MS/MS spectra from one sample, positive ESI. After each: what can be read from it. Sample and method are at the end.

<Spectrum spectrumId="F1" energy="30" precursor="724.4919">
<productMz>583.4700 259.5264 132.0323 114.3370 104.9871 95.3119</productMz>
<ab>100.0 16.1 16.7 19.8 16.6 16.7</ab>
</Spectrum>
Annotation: Ion formula probably C40H71NO8P+. Likely class: Glycerophospholipids. Elutes at 8.4 min.

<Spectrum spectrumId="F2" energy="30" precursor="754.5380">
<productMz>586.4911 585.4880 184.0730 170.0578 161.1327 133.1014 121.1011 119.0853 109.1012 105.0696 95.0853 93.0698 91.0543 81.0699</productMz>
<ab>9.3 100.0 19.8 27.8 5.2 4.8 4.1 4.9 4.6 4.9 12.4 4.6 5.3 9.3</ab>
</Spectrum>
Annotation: Fragment formulas: 585.4880 C38H65O4+, 184.0730 C5H15NO4P+, 170.0578 C4H13NO4P+. Ion C42H77NO8P+, likely [M+H]+ of C42H76NO8P; structure open. Likely class: Glycerophospholipids. Elutes at 9.2 min.
Structure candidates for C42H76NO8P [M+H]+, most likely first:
- CCC=CCC=CCC=CCC=CCCCCCCC(=O)OCC(COP(=O)(O)OCCN(C)C)OC(=O)CCCCCCCCCCCCCC 7%
- CCCCCC=CCC=CCC=CCCCCC(=O)OCC(COP(=O)(O)OCCN(C)C)OC(=O)CCCCCCCC=CCCCCCCC (in silico) 5%
- CCC=CCC=CCC=CCC=CCCCCCCC(=O)OC(COC(=O)CCCCCCCCCCCCCC)COP(=O)(O)OCCN(C)C 5%
- CCCCCC=CCC=CCC=CCCCCC(=O)OC(COC(=O)CCCCCCCC=CCCCCCCC)COP(=O)(O)OCCN(C)C (in silico) 3%
- other 80%

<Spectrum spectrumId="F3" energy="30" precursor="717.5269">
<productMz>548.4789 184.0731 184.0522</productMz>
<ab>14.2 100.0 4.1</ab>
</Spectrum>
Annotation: Tentatively CCCCCCC=CCCCCCCCC(=O)OCC(COP(=O)(O)OCCN(C)C)OC(=O)CCCCCCCC=CCCCCCC or a related isomer (C39H74NO8P, [M+H]+). Likely class: Glycerophospholipids. What was isolated is the M+1 isotope of that ion. Elutes at 9.4 min.

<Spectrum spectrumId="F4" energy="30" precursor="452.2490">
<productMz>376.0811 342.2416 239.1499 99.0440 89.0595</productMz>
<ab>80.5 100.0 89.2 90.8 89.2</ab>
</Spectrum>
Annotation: Ion formula probably C20H38NO10+. This spectrum alone may not be enough to confirm it. The spectrum may be mixed. Elutes at 7.5 min.

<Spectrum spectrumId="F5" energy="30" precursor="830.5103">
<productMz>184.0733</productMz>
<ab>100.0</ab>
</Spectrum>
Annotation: Ion formula probably C45H78KNO8P+. The spectrum may be mixed. Elutes at 8.2 min.

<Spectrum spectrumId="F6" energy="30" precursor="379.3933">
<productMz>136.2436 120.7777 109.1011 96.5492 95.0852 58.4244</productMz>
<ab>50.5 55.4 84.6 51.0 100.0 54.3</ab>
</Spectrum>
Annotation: The ion is C26H51O+. A better scan would help confirm this. Much of the strong signal is not assigned to this ion. The spectrum may be mixed. Elutes at 7.5 min.

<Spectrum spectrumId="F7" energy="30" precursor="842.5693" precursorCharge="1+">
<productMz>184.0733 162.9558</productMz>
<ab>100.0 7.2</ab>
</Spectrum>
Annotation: Ion formula probably C49H81NO8P+. Likely class: Glycerophospholipids. Elutes at 8.2 min.

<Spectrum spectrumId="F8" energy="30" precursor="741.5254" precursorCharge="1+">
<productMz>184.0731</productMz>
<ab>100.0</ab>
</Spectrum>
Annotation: The ion is C41H75NO8P+. Likely class: Glycerophospholipids. What was isolated is the M+1 isotope of that ion. Elutes at 8.1 min.

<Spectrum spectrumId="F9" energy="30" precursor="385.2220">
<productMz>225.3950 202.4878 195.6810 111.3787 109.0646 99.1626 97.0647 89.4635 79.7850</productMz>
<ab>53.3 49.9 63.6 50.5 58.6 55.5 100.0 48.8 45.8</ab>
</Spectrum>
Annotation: Ion formula probably C20H33O7+. Much of the strong signal is not assigned to this ion. Elutes at 7.4 min.

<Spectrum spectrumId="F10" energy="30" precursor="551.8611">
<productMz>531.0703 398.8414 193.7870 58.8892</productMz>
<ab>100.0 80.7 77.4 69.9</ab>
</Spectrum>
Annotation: Reads as inorganic or metal-containing ion. Elutes at 9.5 min.

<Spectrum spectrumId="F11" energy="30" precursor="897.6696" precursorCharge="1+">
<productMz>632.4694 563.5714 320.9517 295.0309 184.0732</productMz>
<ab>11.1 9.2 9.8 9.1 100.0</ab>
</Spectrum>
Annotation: Probably PC 42:5;O, C50H90NO9P, as [M+NH4]+. Elutes at 8.3 min.

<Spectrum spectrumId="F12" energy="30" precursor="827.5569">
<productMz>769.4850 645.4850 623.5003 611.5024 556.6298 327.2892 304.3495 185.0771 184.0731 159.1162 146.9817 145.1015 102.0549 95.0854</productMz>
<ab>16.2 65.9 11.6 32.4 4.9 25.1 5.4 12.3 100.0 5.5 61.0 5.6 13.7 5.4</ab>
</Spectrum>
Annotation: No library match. Formula: undetermined. Low-mass fragments fit 159.1162 C12H15+, 102.0549 C4H8NO2+, 95.0854 C7H11+. Elutes at 8.7 min.

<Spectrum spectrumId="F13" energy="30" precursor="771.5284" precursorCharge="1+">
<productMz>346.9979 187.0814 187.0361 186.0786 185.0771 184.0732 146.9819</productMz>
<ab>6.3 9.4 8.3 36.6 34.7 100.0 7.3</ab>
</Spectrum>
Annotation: Fragments: 187.0361 C4H12O6P+, 184.0732 C5H15NO4P+. Ion formula probably C41H76N2O9P+. Elutes at 8.1 min.

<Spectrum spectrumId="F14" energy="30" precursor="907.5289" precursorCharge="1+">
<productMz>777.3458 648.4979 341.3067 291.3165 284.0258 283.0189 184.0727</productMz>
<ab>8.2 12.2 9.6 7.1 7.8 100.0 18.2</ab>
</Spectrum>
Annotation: Probably PI 38:5, C47H81O13P, as [M+Na]+. Elutes at 9.3 min.

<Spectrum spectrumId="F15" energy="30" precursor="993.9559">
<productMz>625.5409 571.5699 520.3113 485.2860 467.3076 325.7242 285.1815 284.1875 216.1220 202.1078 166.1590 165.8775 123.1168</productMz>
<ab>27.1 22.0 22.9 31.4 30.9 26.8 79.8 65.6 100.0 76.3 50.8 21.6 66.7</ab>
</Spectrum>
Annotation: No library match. Formula: undetermined. Low-mass fragments fit 166.1590 C11H20N+, 123.1168 C9H15+. The spectrum may be mixed. Elutes at 8.2 min.

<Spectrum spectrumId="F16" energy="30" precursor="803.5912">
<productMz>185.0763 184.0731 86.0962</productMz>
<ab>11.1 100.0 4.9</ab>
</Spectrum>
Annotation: Ion formula probably C43H84N2O9P+. This ion alone may not settle the call. Elutes at 7.3 min.

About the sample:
Organism or sample type: Caenorhabditis elegans
Mass spectrometer: Thermo Orbitrap ID-X Tribrid
Study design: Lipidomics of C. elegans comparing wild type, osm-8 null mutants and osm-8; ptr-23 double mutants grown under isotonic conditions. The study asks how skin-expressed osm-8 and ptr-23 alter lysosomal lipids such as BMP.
Time: day 1 adult
Medium: NGM plates with OP50, 51 mM NaCl
Genotype: wild type
Method: positive mode lipidomics, C18
Material: whole worms (day 1 adults)
Title: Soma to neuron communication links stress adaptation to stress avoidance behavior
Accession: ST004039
